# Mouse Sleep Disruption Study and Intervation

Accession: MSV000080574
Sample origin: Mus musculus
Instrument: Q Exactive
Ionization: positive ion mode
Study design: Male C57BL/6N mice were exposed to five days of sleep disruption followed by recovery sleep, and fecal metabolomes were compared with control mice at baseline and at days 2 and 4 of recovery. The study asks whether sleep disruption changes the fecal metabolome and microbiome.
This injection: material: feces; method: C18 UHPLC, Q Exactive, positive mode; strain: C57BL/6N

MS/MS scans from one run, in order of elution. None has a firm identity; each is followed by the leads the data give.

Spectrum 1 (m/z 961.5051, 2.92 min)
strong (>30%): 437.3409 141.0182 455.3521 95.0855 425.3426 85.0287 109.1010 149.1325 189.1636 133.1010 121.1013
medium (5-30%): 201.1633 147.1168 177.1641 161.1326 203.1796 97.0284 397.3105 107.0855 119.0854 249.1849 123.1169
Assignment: Low-mass fragments fit 161.1326 C12H17+, 149.1325 C11H17+, 147.1168 C11H15+, 133.1010 C10H13+, 121.1013 C9H13+, 109.1010 C8H13+, 95.0855 C7H11+, 85.0287 C4H5O2+.

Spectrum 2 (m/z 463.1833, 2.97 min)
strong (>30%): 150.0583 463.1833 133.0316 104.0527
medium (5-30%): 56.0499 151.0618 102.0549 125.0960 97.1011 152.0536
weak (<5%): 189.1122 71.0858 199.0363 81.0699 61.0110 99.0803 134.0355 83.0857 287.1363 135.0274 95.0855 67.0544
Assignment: Fragments: 189.1122 C9H17O4+, 125.0960 C8H13O+, 102.0549 C4H8NO2+, 97.1011 C7H13+, 56.0499 C3H6N+. Tentative composition C24H28N2NaO6+. Much of the strong signal is not assigned to this ion.

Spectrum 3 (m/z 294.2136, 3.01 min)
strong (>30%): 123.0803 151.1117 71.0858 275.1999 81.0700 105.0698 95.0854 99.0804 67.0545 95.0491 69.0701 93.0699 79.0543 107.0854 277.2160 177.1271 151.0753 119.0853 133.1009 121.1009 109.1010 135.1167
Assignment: Tentative composition C18H29O3+. What was isolated is the M+1 isotope of that ion.

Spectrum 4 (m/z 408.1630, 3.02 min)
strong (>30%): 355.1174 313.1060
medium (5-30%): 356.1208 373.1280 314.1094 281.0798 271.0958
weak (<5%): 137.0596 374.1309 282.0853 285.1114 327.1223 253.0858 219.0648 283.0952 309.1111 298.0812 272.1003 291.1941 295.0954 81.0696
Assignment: Fragment formulas: 373.1280 C20H21O7+, 355.1174 C20H19O6+, 313.1060 C18H17O5+, 281.0798 C17H13O4+. Tentatively COc1cc(CCC(=O)O)cc(-c2cc(CCC(=O)O)cc(OC)c2O)c1O (C20H22O8, [M+NH4]+).
Possible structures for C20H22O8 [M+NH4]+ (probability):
COc1cc(CCC(=O)O)cc(-c2cc(CCC(=O)O)cc(OC)c2O)c1O, p=64%
other, p=36%

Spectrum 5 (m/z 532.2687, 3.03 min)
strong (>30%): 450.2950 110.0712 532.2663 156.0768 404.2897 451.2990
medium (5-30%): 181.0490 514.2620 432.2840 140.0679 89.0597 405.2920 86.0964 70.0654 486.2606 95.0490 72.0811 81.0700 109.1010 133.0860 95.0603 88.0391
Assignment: Low-mass fragments fit 133.0860 C6H13O3+, 109.1010 C8H13+, 95.0603 C5H7N2+, 89.0597 C4H9O2+, 86.0964 C5H12N+, 81.0700 C6H9+, 72.0811 C4H10N+, 70.0654 C4H8N+.

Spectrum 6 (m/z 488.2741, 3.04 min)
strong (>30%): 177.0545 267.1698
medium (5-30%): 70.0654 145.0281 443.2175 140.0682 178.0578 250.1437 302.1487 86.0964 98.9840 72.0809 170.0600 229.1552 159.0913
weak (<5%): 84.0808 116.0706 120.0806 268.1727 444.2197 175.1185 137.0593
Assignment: Losses from the precursor: C2H7N to 443.2175. Low-mass fragments fit 159.0913 C10H11N2+, 86.0964 C5H12N+, 72.0809 C4H10N+, 70.0654 C4H8N+. Possible markers: 70.0654 (proline immonium).

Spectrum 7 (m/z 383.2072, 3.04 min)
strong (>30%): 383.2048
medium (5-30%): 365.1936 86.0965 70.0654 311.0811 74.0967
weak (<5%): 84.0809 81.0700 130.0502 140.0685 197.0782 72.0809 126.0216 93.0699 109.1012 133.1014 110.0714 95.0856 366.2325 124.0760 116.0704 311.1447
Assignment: Low-mass fragments fit 130.0502 C5H8NO3+, 93.0699 C7H9+, 86.0965 C5H12N+, 84.0809 C5H10N+, 81.0700 C6H9+, 74.0967 C4H12N+, 72.0809 C4H10N+, 70.0654 C4H8N+. Possible markers: 86.0965 (leucine or isoleucine immonium), 84.0809 (lysine or pipecolate immonium), 70.0654 (proline immonium).

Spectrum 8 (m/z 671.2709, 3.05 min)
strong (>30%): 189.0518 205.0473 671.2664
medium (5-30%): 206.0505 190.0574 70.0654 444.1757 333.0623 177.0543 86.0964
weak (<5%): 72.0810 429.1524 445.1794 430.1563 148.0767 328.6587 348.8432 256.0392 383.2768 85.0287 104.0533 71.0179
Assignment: Low-mass fragments fit 86.0964 C5H12N+, 70.0654 C4H8N+.

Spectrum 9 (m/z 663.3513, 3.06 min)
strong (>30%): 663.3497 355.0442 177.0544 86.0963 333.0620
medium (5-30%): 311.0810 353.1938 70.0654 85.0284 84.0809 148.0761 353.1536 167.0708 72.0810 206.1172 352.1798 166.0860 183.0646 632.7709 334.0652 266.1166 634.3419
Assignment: Low-mass fragments fit 86.0963 C5H12N+, 85.0284 C4H5O2+, 84.0809 C5H10N+, 72.0810 C4H10N+, 70.0654 C4H8N+. Possible markers: 86.0963 (leucine or isoleucine immonium), 84.0809 (lysine or pipecolate immonium), 70.0654 (proline immonium).

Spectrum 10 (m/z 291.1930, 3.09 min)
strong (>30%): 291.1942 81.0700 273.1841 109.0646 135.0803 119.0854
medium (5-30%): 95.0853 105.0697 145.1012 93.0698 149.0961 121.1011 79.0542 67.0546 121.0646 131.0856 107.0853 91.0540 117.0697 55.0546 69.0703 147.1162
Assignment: Low-mass fragments fit 121.1011 C9H13+, 107.0853 C8H11+, 95.0853 C7H11+, 93.0698 C7H9+, 91.0540 C7H7+, 81.0700 C6H9+, 79.0542 C6H7+, 67.0546 C5H7+. Possible markers: 91.0540 (benzyl or tropylium).

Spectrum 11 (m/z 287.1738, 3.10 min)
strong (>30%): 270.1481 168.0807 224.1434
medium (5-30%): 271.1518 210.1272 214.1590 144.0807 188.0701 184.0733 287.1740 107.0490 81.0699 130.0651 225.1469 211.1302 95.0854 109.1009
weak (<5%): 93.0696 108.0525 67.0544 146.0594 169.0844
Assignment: Assigned ions: 270.1481 C17H20NO2+, 224.1434 C16H18N+, 168.0807 C12H10N+. Tentatively CCCCCC1NC(C(=O)O)Cc2c1[nH]c1ccccc21 (C17H22N2O2, [M+H]+).
Possible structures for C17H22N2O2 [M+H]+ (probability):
CCCCCC1NC(C(=O)O)Cc2c1[nH]c1ccccc21, p=68%
other, p=32%

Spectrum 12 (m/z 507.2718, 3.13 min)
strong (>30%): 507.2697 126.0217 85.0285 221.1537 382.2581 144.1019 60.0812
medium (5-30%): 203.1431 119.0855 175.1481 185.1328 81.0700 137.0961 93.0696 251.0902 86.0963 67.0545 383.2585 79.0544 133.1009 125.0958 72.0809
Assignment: Peaks explained: 126.0217 C2H8NO3S+, 85.0285 C4H5O2+. C23H43N2O8S+; most likely C23H42N2O8S as [M+H]+. No structure assigned.
Possible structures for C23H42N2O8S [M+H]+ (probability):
C[N+](C)(C)CC(CC(=O)[O-])OC(=O)CCCCCCCC=CCCCC(=O)NCCS(=O)(=O)O (in silico), p=11%
other, p=89%

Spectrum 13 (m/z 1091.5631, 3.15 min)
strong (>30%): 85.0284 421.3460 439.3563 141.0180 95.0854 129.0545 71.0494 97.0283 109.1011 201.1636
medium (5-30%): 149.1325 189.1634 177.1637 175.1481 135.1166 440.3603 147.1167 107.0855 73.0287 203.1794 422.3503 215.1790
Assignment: [M+H]+ of C53H86O23; a weak lead is Kudzusaponin SA3, CC1OC(OC2C(OC3C(OC4CCC5(C)C(CCC6(C)C5CC=C5C7CC(C)(C)C(O)C(OC8OCC(O)C(O)C8O)C7(C)CCC56C)C4(C)CO)OC(C(=O)O)C(O)C3O)OC(CO)C(O)C2O)C(O)C(O)C1O or something close to it.

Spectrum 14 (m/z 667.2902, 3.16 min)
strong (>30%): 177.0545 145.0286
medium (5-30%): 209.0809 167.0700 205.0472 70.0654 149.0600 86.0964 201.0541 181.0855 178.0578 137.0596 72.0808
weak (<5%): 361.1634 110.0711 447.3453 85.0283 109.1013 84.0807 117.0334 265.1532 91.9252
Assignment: Fragment formulas: 209.0809 C11H13O4+, 177.0545 C10H9O3+, 167.0700 C9H11O3+, 145.0286 C9H5O2+. Tentative composition C35H43N2O11+.

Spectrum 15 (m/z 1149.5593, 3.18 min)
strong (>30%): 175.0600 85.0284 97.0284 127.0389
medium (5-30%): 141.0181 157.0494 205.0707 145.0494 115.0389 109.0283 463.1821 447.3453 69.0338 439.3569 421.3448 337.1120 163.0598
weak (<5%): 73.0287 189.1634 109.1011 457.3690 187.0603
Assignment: Tentative composition C55H89O25+. A better scan would help confirm this.

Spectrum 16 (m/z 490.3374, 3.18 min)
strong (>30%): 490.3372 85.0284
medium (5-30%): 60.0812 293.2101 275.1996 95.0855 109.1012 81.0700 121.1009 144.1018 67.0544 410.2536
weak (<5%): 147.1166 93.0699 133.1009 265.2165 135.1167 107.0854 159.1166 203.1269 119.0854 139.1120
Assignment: Fragment formulas: 109.1012 C8H13+, 95.0855 C7H11+, 85.0284 C4H5O2+, 60.0812 C3H10N+. A weak lead: CAR 18:1;O4, C25H47NO8, [M+H]+.

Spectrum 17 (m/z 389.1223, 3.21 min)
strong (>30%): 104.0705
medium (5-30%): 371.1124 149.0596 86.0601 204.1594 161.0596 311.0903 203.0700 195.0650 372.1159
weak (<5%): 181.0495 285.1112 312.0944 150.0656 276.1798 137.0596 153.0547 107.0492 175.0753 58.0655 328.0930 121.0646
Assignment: Assigned ions: 371.1124 C20H19O7+, 311.0903 C18H15O5+, 161.0596 C10H9O2+, 149.0596 C9H9O2+. Tentative composition C20H21O8+. Much of the strong signal is not assigned to this ion.

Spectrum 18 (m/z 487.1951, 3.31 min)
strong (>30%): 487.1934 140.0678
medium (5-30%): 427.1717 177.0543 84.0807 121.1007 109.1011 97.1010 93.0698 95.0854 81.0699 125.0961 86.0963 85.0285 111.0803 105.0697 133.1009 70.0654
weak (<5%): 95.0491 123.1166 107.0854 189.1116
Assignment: Low-mass fragments fit 121.1007 C9H13+, 109.1011 C8H13+, 97.1010 C7H13+, 95.0854 C7H11+, 93.0698 C7H9+, 86.0963 C5H12N+, 84.0807 C5H10N+, 81.0699 C6H9+. Possible markers: 86.0963 (leucine or isoleucine immonium), 84.0807 (lysine or pipecolate immonium).

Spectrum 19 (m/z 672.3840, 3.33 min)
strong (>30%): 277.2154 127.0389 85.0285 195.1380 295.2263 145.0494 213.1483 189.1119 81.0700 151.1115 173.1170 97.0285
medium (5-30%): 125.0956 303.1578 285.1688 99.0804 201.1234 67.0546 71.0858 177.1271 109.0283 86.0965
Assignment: Low-mass fragments fit 97.0285 C5H5O2+, 86.0965 C5H12N+, 85.0285 C4H5O2+, 81.0700 C6H9+, 71.0858 C5H11+, 67.0546 C5H7+. Possible markers: 86.0965 (leucine or isoleucine immonium).

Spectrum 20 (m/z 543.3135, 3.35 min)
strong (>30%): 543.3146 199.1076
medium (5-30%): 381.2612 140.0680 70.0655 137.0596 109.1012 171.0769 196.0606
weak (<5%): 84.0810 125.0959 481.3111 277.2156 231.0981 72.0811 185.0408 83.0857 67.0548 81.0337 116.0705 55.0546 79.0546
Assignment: Losses from the precursor: C6H10O5 to 381.2612. Low-mass fragments fit 116.0705 C5H10NO2+, 109.1012 C8H13+, 84.0810 C5H10N+, 83.0857 C6H11+, 81.0337 C5H5O+, 72.0811 C4H10N+, 70.0655 C4H8N+, 67.0548 C5H7+. Possible markers: 70.0655 (proline immonium).

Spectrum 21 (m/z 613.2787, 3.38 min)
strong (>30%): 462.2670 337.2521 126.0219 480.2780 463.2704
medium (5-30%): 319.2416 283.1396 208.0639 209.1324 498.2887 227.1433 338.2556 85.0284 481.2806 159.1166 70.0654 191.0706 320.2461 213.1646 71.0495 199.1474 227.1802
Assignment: Main product ions: 462.2670 C22H40NO9+, 126.0219 C2H8NO3S+. [M+NH4]+ of C26H45NO10S2; a weak lead is 3-Sulfocholyltaurine, CC(CCC(=O)NCCS(=O)(=O)O)C1CCC2C3C(O)CC4CC(OS(=O)(=O)O)CCC4(C)C3CC(O)C12C or something close to it.
Possible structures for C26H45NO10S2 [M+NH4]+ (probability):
3-Sulfocholyltaurine, CC(CCC(=O)NCCS(=O)(=O)O)C1CCC2C3C(O)CC4CC(OS(=O)(=O)O)CCC4(C)C3CC(O)C12C, p=23%
CC(CCC(=O)NCCS(=O)(=O)O)C1CCC2C3C(OS(=O)(=O)O)CC4CC(O)CCC4(C)C3CC(O)C12C, p=14%
CC(CCC(=O)NCCS(=O)(=O)O)C1CCC2C3C(O)CC4CC(O)CCC4(C)C3CC(OS(=O)(=O)O)C12C (in silico), p=3%
other, p=60%

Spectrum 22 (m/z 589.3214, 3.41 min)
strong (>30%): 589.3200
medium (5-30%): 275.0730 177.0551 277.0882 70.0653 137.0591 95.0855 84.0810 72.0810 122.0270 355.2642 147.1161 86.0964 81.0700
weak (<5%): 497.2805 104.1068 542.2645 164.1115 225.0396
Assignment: Low-mass fragments fit 147.1161 C11H15+, 104.1068 C5H14NO+, 95.0855 C7H11+, 86.0964 C5H12N+, 84.0810 C5H10N+, 81.0700 C6H9+, 72.0810 C4H10N+, 70.0653 C4H8N+. Possible markers: 104.1068 (choline), 86.0964 (leucine or isoleucine immonium), 84.0810 (lysine or pipecolate immonium).
